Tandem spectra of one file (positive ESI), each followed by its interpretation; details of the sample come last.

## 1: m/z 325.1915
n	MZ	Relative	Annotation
1	94.066	37	C6H8N+
2	121.090	135
3	122.097	38	C8H12N+
4	132.080	70	C9H10N+
5	133.053	32
6	134.097	514	C9H12N+
7	135.104	210
8	136.111	365	C9H14N+
9	145.088	57
10	148.113	238	C10H14N+
11	149.116	77
12	152.109	161	C9H14NO+
13	159.009	52
14	160.076	152	C10H10NO+
15	160.113	211	C11H14N+
16	171.897	38
17	172.075	123	C11H10NO+
18	186.928	57
19	232.773	37
20	238.129	67
21	247.089	38
22	250.126	38
23	277.135	75	C18H17N2O+
24	278.137	85
25	307.183	788	C20H23N2O+
26	308.182	100
27	325.194	1000	precursor
Annotation: Best ion formula, uncertain: C20H25N2O2+. Eluted at 1.7 min.

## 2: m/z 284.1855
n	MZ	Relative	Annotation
1	91.054	61	C7H7+
2	93.070	133	C7H9+
3	95.087	64	C7H11+
4	103.056	47
5	105.069	124	C8H9+
6	107.088	102
7	111.078	134
8	115.052	45
9	116.062	48
10	117.067	47
11	119.085	280	C9H11+
12	121.064	112	C8H9O+
13	131.086	436	C10H11+
14	133.067	63
15	133.101	237	C10H13+
16	142.080	213
17	143.083	78
18	145.100	61	C11H13+
19	147.077	47
20	147.116	362	C11H15+
21	155.082	83
22	157.100	304	C12H13+
23	158.106	44
24	159.119	74
25	161.097	49
26	161.135	89
27	175.114	264
28	175.145	89
29	185.132	426	C14H17+
30	187.149	64	C14H19+
31	189.125	52	C13H17O+
32	203.144	1000	C14H19O+
33	204.147	111
34	213.126	60	C15H17O+
35	231.139	611	C15H19O2+
36	249.151	282	C15H21O3+
Annotation: Likely CC1=C2C3OC(=O)C(C)C3(O)CCC2(C)CCC1O (C15H22O4, [M+NH4]+). Eluted at 2.4 min.
Possible structures for C15H22O4 [M+NH4]+ (probability): CC1=C2C3OC(=O)C(C)C3(O)CCC2(C)CCC1O, p=80%; Artemin, C=C1CCC(O)C2(C)CCC3C(C)C(=O)OC3C12O, p=6%; none of these, p=14%

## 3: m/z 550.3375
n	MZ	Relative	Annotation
1	105.073	99
2	111.081	100	C7H11O+
3	119.083	57
4	121.100	50	C9H13+
5	131.086	226	C10H11+
6	133.064	53	C9H9O+
7	133.101	49	C10H13+
8	147.125	92
9	149.131	58	C11H17+
10	157.101	258	C12H13+
11	163.041	64
12	175.112	182	C12H15O+
13	175.156	70
14	176.117	70
15	176.154	48
16	185.129	221
17	187.148	83	C14H19+
18	193.124	68	C12H17O2+
19	203.143	891	C14H19O+
20	204.147	233
21	213.136	58
22	231.136	254	C15H19O2+
23	232.141	70
24	249.150	1000	C15H21O3+
25	250.150	129
26	269.105	48
27	287.129	97	C17H19O4+
Annotation: Likely CC1=C2C3OC(=O)C(C)C3(O)CCC2(C)CCC1O (C15H22O4, [2M+NH4]+). Class: Prenol lipids. Another ion of the same compound would help confirm this. Eluted at 2.4 min.

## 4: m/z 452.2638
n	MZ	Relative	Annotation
1	81.070	45	C6H9+
2	93.072	44	C7H9+
3	107.086	51	C8H11+
4	109.045	43
5	109.065	218	C7H9O+
6	109.104	57
7	111.083	94
8	116.062	68
9	121.102	180	C9H13+
10	123.079	52	C8H11O+
11	123.117	76	C9H15+
12	125.097	60	C8H13O+
13	127.077	49	C7H11O2+
14	133.099	73
15	140.047	90
16	141.091	145	C8H13O2+
17	149.098	73	C10H13O+
18	151.113	70	C10H15O+
19	155.071	667	C8H11O3+
20	159.122	51
21	169.087	47	C9H13O3+
22	175.147	74	C13H19+
23	197.083	1000	C10H13O4+
24	198.085	121
25	199.098	54	C10H15O4+
26	203.143	133	C14H19O+
27	219.138	46	C14H19O2+
28	221.154	87	C14H21O2+
Annotation: [M+NH4]+ of C24H34O7; a weak lead is Penicyrone B, COc1c(C)c(C(C)(O)C=C(C)C(O)C(C)=CC2(C)OC(C)C3(C)OC23)oc(=O)c1C or something close to it. Eluted at 3.0 min.
Possible structures for C24H34O7 [M+NH4]+ (probability): Penicyrone B, COc1c(C)c(C(C)(O)C=C(C)C(O)C(C)=CC2(C)OC(C)C3(C)OC23)oc(=O)c1C, p=47%; Verrucosidinol, COc1c(C)c(C(C)(O)C(O)C(C)=CC(C)=CC2(C)OC(C)C3(C)OC23)oc(=O)c1C, p=40%; Methyl norpenicyrone, COc1cc(=O)oc(C(C)(O)C=C(C)C(OC)C(C)=CC2(C)OC(C)C3(C)OC23)c1C, p=5%; none of these, p=8%

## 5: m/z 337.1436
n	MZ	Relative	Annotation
1	218.071	145
2	223.074	115	C15H11O2+
3	224.084	126
4	233.096	124	C17H13O+
5	234.070	130
6	235.074	140	C16H11O2+
7	236.084	227
8	238.063	137
9	247.075	159	C17H11O2+
10	251.071	541	C16H11O3+
11	251.104	112
12	252.074	227
13	261.091	189	C18H13O2+
14	262.090	143
15	264.076	335
16	265.089	114	C17H13O3+
17	267.100	153	C17H15O3+
18	276.115	413
19	277.092	140
20	279.101	182	C18H15O3+
21	289.085	151	C19H13O3+
22	291.095	114
23	293.081	373	C18H13O4+
24	294.089	762
25	295.096	932	C18H15O4+
26	296.099	122
27	304.109	211
28	305.117	139	C20H17O3+
29	307.097	741	C19H15O4+
30	308.105	353
31	309.145	198
32	319.133	1000	C21H19O3+
33	320.135	120
34	321.106	185
35	322.124	256
36	337.142	906	precursor
Annotation: Tentatively COc1cc(O)c2c(c1)C(O)(CC=C(C)C)c1cc(C)cc(O)c1C2=O (C21H22O5, [M+H-H2O]+). Eluted at 4.0 min.
Possible structures for C21H22O5 [M+H-H2O]+ (probability): COc1cc(O)c2c(c1)C(O)(CC=C(C)C)c1cc(C)cc(O)c1C2=O, p=66%; none of these, p=34%

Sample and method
MS platform: Maxis II HD Bruker q-TOF
Run type: standard
Project: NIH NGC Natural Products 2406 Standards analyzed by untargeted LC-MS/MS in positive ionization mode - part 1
Tags: Natural Products, NIH, Standards, Spectral libraries, Pure compounds
Repository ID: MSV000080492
